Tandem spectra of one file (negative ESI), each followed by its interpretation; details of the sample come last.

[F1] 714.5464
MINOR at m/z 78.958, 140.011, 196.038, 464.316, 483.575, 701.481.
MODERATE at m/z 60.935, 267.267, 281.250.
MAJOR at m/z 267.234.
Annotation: Likely formula C40H78NO7P ([M-H]-, ion C40H77NO7P-). Likely class: Glycerophospholipids. This scan alone may not settle the call. Observed at 703 s.
Fragment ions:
  m/z 78.958 O3P-
  m/z 267.234 C17H31O2-
  m/z 281.250 C18H33O2-

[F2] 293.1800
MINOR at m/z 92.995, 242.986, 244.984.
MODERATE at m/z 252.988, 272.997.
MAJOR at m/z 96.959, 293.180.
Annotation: Likely formula C14H30O4S ([M-H]-, ion C14H29O4S-). Observed at 713 s.

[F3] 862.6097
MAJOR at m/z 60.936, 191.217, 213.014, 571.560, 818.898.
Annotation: Ion formula probably C47H90ClNO8P-. Another ion of the same compound would help confirm this. The spectrum may be mixed. Observed at 714 s.

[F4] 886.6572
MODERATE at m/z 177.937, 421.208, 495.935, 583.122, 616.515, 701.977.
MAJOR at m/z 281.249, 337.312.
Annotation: A weak lead: PC 40:2, C48H92NO8P, [M+HCOO]-. Observed at 720 s.
Fragment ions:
  m/z 281.249 C18H33O2-
  m/z 337.312 C22H41O2-

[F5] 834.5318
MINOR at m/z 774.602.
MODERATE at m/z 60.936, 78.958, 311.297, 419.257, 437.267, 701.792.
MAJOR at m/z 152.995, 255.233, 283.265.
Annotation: [M-H]- of PS 40:6, C46H78NO10P. This scan alone may not settle the call. The spectrum may be mixed. Observed at 724 s.
Fragment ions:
  m/z 255.233 C16H31O2-
  m/z 283.265 C18H35O2-
  m/z 311.297 C20H39O2-

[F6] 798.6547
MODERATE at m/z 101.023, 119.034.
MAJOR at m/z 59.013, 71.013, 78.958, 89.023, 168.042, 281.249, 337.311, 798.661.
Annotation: Ion formula probably C46H90N2O6P-. The selected precursor is its M+1 isotope peak. Observed at 732 s.

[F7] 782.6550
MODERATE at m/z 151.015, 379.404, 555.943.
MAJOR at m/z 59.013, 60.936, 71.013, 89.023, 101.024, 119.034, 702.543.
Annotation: Ion formula probably C46H88NO8-. This scan alone may not settle the call. Observed at 737 s.

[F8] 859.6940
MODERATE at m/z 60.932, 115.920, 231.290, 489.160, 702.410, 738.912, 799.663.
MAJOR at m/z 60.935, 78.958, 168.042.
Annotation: Ion formula probably C48H96N2O8P-. Observed at 740 s.

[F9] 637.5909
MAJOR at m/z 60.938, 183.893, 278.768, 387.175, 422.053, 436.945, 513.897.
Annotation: Likely inorganic or metal-containing ion. Observed at 741 s.

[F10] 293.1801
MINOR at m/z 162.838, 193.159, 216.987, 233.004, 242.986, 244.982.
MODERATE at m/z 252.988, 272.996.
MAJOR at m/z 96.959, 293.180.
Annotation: Likely formula C14H30O4S ([M-H]-, ion C14H29O4S-). Observed at 744 s.

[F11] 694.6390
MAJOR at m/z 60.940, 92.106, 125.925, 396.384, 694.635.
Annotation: Ion formula C43H84NO5-; adduct and structure open. This scan alone may not settle the call. Observed at 747 s.

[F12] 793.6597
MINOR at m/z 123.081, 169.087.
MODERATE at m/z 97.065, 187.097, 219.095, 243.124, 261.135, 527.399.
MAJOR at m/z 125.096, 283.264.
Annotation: Ion formula C48H89O8-; adduct and structure open. Observed at 770 s.

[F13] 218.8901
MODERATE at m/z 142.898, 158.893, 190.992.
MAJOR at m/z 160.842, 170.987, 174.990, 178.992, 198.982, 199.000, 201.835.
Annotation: Likely inorganic or metal-containing ion. Observed at 775 s.

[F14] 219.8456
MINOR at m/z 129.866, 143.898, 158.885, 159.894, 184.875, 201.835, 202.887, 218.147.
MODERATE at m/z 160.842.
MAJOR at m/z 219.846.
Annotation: Likely inorganic or metal-containing ion. Observed at 776 s.

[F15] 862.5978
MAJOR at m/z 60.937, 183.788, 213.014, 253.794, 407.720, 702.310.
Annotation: Ion formula probably C49H85NO9P-. The spectrum may be mixed. Observed at 785 s.

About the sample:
Sample origin: Danio rerio
Instrument: Thermo Q Exactive HF-X Orbitrap
Time: 4 weeks
Material: muscle
Method: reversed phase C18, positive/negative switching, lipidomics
Genotype: tango2 mutant
Sample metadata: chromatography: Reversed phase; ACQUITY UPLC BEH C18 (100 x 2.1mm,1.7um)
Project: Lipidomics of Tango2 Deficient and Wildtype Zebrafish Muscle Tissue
